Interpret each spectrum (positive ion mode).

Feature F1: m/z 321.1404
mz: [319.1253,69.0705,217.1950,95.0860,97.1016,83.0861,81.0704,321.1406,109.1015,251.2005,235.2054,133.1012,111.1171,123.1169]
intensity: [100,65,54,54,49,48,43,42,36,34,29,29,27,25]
Fragments with one fitting formula: 133.1012 C10H13+, 123.1169 C9H15+, 111.1171 C8H15+, 109.1015 C8H13+, 97.1016 C7H13+, 95.0860 C7H11+, 83.0861 C6H11+, 81.0704 C6H9+, 69.0705 C5H9+. No confident formula. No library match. Observed at 26.7 min.

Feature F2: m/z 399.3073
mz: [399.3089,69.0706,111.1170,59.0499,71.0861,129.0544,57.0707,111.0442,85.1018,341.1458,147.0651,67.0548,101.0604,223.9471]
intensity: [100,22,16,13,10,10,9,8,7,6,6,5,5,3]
Fragments with one fitting formula: 111.1170 C8H15+, 111.0442 C6H7O2+, 101.0604 C5H9O2+, 85.1018 C6H13+, 71.0861 C5H11+, 69.0706 C5H9+, 67.0548 C5H7+, 59.0499 C3H7O+. No confident formula. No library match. Observed at 26.5 min.

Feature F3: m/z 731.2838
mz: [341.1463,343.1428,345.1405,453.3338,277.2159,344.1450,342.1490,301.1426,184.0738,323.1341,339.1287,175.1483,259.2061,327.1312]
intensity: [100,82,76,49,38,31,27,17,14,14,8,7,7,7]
Formula candidates: C27H47N4O19+ 0.11. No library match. Observed at 26.5 min.

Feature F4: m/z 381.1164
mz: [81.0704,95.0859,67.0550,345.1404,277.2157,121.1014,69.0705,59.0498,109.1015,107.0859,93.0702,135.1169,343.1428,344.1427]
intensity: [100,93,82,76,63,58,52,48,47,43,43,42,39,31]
Neutral losses: HCl to 345.1404. Fragments with one fitting formula: 135.1169 C10H15+, 121.1014 C9H13+, 109.1015 C8H13+, 107.0859 C8H11+, 95.0859 C7H11+, 93.0702 C7H9+, 81.0704 C6H9+, 69.0705 C5H9+, 67.0550 C5H7+, 59.0498 C3H7O+. Formula candidates: C18H21O9+ 0.11. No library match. Observed at 26.6 min.

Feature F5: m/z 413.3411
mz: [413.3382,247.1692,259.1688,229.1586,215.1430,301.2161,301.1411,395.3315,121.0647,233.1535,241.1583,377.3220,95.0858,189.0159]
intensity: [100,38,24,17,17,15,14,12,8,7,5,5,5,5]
Neutral losses: H2O to 395.3315, 2 H2O to 377.3220. Fragments with one fitting formula: 95.0858 C7H11+. No confident formula. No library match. Observed at 26.4 min.

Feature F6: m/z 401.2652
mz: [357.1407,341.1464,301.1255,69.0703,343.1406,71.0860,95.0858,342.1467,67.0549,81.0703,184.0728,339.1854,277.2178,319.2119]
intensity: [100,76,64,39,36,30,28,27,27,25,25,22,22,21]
Fragments with one fitting formula: 95.0858 C7H11+, 81.0703 C6H9+, 71.0860 C5H11+, 69.0703 C5H9+, 67.0549 C5H7+. No confident formula. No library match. Observed at 26.7 min.

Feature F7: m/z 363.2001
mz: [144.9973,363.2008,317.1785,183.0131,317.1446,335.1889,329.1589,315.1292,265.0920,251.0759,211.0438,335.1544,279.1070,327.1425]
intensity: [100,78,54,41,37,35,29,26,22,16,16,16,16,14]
No confident formula. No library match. Observed at 26.7 min.

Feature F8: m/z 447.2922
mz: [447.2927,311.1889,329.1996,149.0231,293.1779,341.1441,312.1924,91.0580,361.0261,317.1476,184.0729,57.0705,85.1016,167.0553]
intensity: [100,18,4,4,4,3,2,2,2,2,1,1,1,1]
Composition C21H44NaO8+; not identified further. Another ion of the same compound would help confirm this. Observed at 26.7 min.

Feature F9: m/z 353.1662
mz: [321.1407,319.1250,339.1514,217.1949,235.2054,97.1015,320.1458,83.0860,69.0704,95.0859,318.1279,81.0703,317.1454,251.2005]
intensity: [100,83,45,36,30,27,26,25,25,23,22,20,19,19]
Neutral losses: CH4O to 321.1407, 2 H2O to 317.1454. Fragments with one fitting formula: 97.1015 C7H13+, 95.0859 C7H11+, 83.0860 C6H11+, 81.0703 C6H9+, 69.0704 C5H9+. No confident formula. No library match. Observed at 26.7 min.

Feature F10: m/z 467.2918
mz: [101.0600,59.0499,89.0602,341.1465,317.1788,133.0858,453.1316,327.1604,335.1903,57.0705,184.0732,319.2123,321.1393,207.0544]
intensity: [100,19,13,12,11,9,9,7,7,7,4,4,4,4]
Fragments with one fitting formula: 101.0600 C5H9O2+, 89.0602 C4H9O2+, 59.0499 C3H7O+, 57.0705 C4H9+. No confident formula. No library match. Observed at 26.7 min.

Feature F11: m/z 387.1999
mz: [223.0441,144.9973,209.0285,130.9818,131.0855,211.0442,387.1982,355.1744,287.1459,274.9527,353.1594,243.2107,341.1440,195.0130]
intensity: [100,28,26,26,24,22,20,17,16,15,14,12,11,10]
Neutral losses: CH4O to 355.1744. Fragments with one fitting formula: 131.0855 C10H11+. No confident formula. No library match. Observed at 26.6 min.

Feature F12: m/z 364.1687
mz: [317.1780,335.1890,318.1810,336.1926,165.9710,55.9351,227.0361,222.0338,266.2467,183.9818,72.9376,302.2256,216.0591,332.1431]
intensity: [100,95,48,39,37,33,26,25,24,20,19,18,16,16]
Probably not a sample metabolite as such: iron adduct ion, FeC17H30N3O2+. Observed at 26.6 min.

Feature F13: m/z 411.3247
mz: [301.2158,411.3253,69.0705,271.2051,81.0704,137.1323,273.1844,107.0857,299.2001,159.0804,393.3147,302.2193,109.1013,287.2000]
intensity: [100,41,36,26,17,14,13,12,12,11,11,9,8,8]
C28H43O2+; most likely C28H42O2 as [M+H]+. No structure assigned. Observed at 26.6 min.

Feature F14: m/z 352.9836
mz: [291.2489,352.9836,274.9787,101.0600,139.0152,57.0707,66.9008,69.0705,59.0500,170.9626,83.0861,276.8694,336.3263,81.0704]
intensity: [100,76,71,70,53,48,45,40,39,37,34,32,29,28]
Fragments with one fitting formula: 101.0600 C5H9O2+, 83.0861 C6H11+, 81.0704 C6H9+, 69.0705 C5H9+. No confident formula. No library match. Observed at 26.5 min.

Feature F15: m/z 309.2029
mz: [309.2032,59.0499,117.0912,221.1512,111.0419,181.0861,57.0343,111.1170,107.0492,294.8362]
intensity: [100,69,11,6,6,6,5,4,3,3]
Tentatively 2,2,4-Trimethyl-1,3-pentadienol diisobutyrate, CC(C)C(=O)OCC(C)(C)C(OC(=O)C(C)C)C(C)C (C16H30O4, [M+Na]+). Observed at 26.5 min.
Structure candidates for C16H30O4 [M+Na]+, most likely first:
  2,2,4-Trimethyl-1,3-pentadienol diisobutyrate, CC(C)C(=O)OCC(C)(C)C(OC(=O)C(C)C)C(C)C (0.52)
  not listed (0.48)
Peak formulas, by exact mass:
  m/z 309.2032 C16H30NaO4+ precursor
  m/z 221.1512 C12H22NaO2+ (C4H8O2 lost)
  m/z 117.0912 C6H13O2+
  m/z 111.1170 C8H15+
  m/z 111.0419 C4H8NaO2+
  m/z 107.0492 C7H7O+
  m/z 59.0499 C3H7O+
  m/z 57.0343 C3H5O+

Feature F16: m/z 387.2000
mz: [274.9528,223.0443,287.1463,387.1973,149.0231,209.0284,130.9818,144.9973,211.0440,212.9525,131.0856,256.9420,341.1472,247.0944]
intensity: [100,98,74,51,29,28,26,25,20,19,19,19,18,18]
Fragments with one fitting formula: 131.0856 C10H11+. No confident formula. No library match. Observed at 26.5 min.

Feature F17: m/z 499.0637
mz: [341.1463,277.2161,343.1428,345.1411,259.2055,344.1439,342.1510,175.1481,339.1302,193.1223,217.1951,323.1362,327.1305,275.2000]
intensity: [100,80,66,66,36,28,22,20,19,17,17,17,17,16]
No confident formula. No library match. Observed at 26.6 min.

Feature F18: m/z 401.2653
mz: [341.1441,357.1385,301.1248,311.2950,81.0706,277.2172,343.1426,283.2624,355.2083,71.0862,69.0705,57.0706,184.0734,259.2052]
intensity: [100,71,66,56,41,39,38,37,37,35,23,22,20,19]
Fragments with one fitting formula: 81.0706 C6H9+, 71.0862 C5H11+, 69.0705 C5H9+, 57.0706 C4H9+. No confident formula. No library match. Observed at 26.6 min.

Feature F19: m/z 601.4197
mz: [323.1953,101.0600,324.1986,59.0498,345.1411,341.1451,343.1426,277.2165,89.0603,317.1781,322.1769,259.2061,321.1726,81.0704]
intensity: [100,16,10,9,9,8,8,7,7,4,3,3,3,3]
Fragments with one fitting formula: 101.0600 C5H9O2+, 89.0603 C4H9O2+, 59.0498 C3H7O+. No confident formula. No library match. Observed at 26.6 min.

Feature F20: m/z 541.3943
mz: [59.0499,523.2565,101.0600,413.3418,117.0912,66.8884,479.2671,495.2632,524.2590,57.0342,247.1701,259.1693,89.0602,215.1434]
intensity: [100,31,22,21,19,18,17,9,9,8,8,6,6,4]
Tentatively PPG (9), CC(O)COC(C)COC(C)COC(C)COC(C)COC(C)COC(C)COC(C)COC(C)CO (C27H56O10, [M+H]+). Class: Organooxygen compounds. This scan alone may not settle the call. Observed at 26.4 min.
Structure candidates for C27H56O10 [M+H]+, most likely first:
  PPG (9), CC(O)COC(C)COC(C)COC(C)COC(C)COC(C)COC(C)COC(C)COC(C)CO (0.68)
  not listed (0.32)
Peak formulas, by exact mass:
  m/z 259.1693 C17H23O2+
  m/z 247.1701 C16H23O2+
  m/z 215.1434 C15H19O+
  m/z 117.0912 C6H13O2+
  m/z 101.0600 C5H9O2+
  m/z 89.0602 C4H9O2+
  m/z 59.0499 C3H7O+
  m/z 57.0342 C3H5O+

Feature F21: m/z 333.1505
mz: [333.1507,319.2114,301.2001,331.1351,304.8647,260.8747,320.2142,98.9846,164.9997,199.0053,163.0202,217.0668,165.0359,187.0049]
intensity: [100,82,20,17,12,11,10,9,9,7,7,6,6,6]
Probably not a sample metabolite as such: iron adduct ion, FeC18H29O2+. Observed at 26.6 min.

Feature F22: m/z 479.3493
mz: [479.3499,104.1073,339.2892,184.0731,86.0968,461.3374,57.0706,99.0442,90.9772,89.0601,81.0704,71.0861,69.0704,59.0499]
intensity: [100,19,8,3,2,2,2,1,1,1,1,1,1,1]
Formula candidates: C27H47N2O5+ 0.68. Top candidate: [M+H]+ of C27H46N2O5. Under C27H47N2O5+: fragment formulas: 461.3374 C27H45N2O4+, 339.2892 C21H39O3+, 104.1073 C5H14NO+, 99.0442 C5H7O2+, 86.0968 C5H12N+, 57.0706 C4H9+. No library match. Observed at 26.4 min.

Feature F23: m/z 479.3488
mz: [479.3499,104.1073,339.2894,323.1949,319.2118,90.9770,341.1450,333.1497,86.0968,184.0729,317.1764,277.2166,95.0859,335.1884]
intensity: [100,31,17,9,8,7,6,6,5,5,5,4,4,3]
Fragments with one fitting formula: 104.1073 C5H14NO+, 95.0859 C7H11+, 86.0968 C5H12N+. Formula candidates: C27H47N2O5+ 0.31. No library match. Observed at 26.5 min.

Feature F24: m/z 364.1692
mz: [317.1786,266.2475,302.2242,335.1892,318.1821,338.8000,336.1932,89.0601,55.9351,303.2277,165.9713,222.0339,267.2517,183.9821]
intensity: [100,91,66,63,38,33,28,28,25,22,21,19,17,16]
Probably not a sample metabolite as such: iron adduct ion, FeC17H30N3O2+. This scan alone may not settle the call. Observed at 26.5 min.

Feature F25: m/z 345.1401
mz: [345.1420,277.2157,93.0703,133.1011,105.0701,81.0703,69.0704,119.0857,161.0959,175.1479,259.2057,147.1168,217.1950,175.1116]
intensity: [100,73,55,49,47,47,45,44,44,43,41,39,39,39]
Fragments with one fitting formula: 147.1168 C11H15+, 133.1011 C10H13+, 119.0857 C9H11+, 105.0701 C8H9+, 93.0703 C7H9+, 81.0703 C6H9+, 69.0704 C5H9+. No confident formula. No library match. Observed at 26.5 min.

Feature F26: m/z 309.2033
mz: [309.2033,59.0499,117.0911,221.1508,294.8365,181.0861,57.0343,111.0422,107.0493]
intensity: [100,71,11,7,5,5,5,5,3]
Tentatively 2,2,4-Trimethyl-1,3-pentadienol diisobutyrate, CC(C)C(=O)OCC(C)(C)C(OC(=O)C(C)C)C(C)C (C16H30O4, [M+Na]+). Observed at 26.4 min.
Structure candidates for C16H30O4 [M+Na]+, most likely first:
  2,2,4-Trimethyl-1,3-pentadienol diisobutyrate, CC(C)C(=O)OCC(C)(C)C(OC(=O)C(C)C)C(C)C (0.52)
  not listed (0.48)
Peak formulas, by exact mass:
  m/z 309.2033 C16H30NaO4+ precursor
  m/z 221.1508 C12H22NaO2+ (C4H8O2 lost)
  m/z 117.0911 C6H13O2+
  m/z 111.0422 C4H8NaO2+
  m/z 107.0493 C7H7O+
  m/z 59.0499 C3H7O+
  m/z 57.0343 C3H5O+

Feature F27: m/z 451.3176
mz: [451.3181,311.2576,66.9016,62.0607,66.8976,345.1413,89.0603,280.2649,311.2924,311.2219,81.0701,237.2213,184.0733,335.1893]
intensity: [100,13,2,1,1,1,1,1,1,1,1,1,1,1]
Fragments with one fitting formula: 89.0603 C4H9O2+, 62.0607 C2H8NO+. No confident formula. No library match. Observed at 26.5 min.

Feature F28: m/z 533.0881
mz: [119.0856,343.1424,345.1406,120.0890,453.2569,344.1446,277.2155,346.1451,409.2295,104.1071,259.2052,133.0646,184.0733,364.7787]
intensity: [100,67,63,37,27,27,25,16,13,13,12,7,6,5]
Fragments with one fitting formula: 119.0856 C9H11+, 104.1071 C5H14NO+. No confident formula. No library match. Observed at 26.5 min.

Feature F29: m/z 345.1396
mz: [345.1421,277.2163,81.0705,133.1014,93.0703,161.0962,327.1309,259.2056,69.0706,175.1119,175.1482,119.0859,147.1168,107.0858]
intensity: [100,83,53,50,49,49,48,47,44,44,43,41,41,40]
Neutral losses: H2O to 327.1309. Fragments with one fitting formula: 133.1014 C10H13+, 119.0859 C9H11+, 107.0858 C8H11+, 93.0703 C7H9+, 81.0705 C6H9+, 69.0706 C5H9+. No confident formula. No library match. Observed at 26.7 min.

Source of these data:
Organism or sample type: Bathymodiolus azoricus
Instrument: Q Exactive
Preparation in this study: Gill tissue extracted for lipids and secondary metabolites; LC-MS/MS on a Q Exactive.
Sample metadata: material: gill tissue
Project: Bathymodiolus comp
